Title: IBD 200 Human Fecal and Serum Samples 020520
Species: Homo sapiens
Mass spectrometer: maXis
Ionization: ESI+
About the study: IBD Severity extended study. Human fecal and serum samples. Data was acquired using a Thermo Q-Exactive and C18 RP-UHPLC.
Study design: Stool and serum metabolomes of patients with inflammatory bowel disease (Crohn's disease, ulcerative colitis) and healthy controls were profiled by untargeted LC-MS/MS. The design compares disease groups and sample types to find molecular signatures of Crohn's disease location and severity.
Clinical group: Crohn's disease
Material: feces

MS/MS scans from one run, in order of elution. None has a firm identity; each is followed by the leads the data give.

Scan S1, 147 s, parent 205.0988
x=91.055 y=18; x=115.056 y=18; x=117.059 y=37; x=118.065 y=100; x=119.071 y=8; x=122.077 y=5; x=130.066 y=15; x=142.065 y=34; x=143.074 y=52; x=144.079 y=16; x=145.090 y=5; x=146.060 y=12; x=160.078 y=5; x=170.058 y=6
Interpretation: Likely formula C11H12N2O2 ([M+H]+, ion C11H13N2O2+). Class: Indoles and derivatives. Estimated probability 0.85.
Peak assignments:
  m/z 170.058 C11H8NO+ (loss of H2O + NH3)
  m/z 146.060 C9H8NO+ (loss of C2H5NO)
  m/z 142.065 C10H8N+ (loss of CH5NO2)
  m/z 130.066 C9H8N+ (loss of C2H5NO2)
  m/z 118.065 C8H8N+ (loss of C3H5NO2)
  m/z 115.056 C9H7+ (loss of C2H6N2O2)
  m/z 91.055 C7H7+ (loss of C4H6N2O2)
Ranked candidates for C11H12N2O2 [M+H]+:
  Tryptophan, NC(Cc1c[nH]c2ccccc12)C(=O)O (16%)
  none of these (84%)

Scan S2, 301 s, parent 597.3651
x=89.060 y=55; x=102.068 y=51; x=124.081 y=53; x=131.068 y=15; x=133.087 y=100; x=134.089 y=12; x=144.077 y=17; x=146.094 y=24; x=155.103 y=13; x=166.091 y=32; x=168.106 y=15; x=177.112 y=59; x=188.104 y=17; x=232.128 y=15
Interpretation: Likely formula C33H48N4O6 ([M+H]+, ion C33H49N4O6+). This scan alone may not settle the call. Estimated probability 0.82.
Peak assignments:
  m/z 232.128 C9H18N3O4+
  m/z 144.077 C5H10N3O2+
Ranked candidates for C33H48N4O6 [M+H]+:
  Stercobilinogen, CCC1C(=O)NC(Cc2[nH]c(Cc3[nH]c(CC4NC(=O)C(C)C4CC)c(C)c3CCC(=O)O)c(CCC(=O)O)c2C)C1C (47%)
  none of these (53%)

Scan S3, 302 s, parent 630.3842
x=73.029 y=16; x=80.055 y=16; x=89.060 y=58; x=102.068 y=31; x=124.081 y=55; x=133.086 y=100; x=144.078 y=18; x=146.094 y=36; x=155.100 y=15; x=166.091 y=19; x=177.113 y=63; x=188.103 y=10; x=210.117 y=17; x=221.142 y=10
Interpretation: Best ion formula, uncertain: C32H56NO11+. This ion alone may not settle the call. Estimated probability 0.60.
Peak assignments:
  m/z 177.113 C8H17O4+
  m/z 133.086 C6H13O3+
  m/z 89.060 C4H9O2+
  m/z 73.029 C3H5O2+

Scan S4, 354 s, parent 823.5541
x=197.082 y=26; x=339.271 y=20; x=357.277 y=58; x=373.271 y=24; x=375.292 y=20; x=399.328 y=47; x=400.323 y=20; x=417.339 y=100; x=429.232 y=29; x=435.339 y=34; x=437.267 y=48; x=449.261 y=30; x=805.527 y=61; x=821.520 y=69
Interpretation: Best ion formula, uncertain: C48H80KO8+. This ion alone may not settle the call. Estimated probability 0.57.
Peak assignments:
  m/z 435.339 C29H48K+
  m/z 417.339 C27H45O3+
  m/z 399.328 C27H43O2+
  m/z 375.292 C24H39O3+
  m/z 373.271 C24H37O3+
  m/z 357.277 C24H37O2+
  m/z 339.271 C24H35O+
  m/z 197.082 C10H13O4+

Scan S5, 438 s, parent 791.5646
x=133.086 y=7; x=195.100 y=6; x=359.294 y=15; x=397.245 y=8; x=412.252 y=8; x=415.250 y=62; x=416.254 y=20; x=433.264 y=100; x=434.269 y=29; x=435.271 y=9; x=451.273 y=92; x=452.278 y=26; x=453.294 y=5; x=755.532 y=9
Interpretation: Best ion formula, uncertain: C48H80KO6+. This ion alone may not settle the call.

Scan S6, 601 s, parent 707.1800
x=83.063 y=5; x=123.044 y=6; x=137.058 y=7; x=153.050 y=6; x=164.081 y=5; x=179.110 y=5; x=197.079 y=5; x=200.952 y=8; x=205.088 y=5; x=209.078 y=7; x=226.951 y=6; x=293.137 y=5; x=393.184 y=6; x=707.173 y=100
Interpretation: Best ion formula, uncertain: C30H36NaO18+. This ion alone may not settle the call. Estimated probability 0.85.
Peak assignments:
  m/z 707.173 C30H36NaO18+ precursor
  m/z 205.088 C12H13O3+
  m/z 200.952 C2HO11+
  m/z 123.044 C7H7O2+

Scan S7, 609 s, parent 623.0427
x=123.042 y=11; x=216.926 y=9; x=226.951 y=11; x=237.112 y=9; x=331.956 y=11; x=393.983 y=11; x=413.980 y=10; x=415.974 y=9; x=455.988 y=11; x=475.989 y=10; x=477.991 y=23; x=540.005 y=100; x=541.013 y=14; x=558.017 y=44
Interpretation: Reads as inorganic or metal-containing ion. This scan alone may not settle the call. Estimated probability 0.76.

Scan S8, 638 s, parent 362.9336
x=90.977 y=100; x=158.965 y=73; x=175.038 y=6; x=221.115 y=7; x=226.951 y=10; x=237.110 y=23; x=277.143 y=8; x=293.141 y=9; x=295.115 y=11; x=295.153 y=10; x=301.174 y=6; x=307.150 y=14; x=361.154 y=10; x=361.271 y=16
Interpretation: Reads as inorganic or metal-containing ion. Estimated probability 0.80.

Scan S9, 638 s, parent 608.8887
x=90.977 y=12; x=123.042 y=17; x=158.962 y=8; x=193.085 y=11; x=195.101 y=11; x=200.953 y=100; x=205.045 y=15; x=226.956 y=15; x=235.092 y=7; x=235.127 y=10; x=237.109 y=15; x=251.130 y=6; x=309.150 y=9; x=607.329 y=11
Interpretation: Reads as inorganic or metal-containing ion. This scan alone may not settle the call. Estimated probability 0.78.

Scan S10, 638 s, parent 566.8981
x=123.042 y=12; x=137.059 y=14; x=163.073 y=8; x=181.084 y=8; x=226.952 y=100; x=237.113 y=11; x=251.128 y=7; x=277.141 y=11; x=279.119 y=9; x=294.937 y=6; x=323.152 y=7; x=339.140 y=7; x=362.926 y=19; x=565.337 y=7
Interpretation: Reads as inorganic or metal-containing ion. This scan alone may not settle the call. Estimated probability 0.59.

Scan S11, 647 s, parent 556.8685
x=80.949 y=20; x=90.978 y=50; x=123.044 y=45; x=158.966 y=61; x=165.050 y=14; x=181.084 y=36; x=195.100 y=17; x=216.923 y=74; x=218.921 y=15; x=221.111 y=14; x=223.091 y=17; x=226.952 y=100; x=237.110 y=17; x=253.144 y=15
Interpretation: Reads as inorganic or metal-containing ion. This scan alone may not settle the call. Estimated probability 0.78.

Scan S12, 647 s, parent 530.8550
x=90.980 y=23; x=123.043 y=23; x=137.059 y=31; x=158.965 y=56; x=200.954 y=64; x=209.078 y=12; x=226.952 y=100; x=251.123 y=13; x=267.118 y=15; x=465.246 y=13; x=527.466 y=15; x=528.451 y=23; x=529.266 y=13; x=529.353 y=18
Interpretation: Reads as inorganic or metal-containing ion. This scan alone may not settle the call. Estimated probability 0.68.

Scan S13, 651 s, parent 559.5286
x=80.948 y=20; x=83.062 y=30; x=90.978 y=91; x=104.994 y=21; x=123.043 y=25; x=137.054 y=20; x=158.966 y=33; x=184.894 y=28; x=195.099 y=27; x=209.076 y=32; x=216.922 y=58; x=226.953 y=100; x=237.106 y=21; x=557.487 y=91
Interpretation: Reads as inorganic or metal-containing ion. This scan alone may not settle the call. Estimated probability 0.72.

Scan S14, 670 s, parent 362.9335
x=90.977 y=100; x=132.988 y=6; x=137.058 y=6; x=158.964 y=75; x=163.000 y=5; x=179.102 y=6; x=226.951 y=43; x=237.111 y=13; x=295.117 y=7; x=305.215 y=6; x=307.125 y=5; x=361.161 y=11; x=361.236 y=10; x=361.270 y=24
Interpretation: Reads as inorganic or metal-containing ion. Estimated probability 0.80.

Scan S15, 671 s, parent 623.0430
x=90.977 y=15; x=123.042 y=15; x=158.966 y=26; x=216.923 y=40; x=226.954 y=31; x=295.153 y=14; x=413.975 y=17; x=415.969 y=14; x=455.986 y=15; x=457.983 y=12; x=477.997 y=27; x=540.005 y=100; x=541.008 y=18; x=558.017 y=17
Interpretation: Reads as inorganic or metal-containing ion. This scan alone may not settle the call. Estimated probability 0.72.
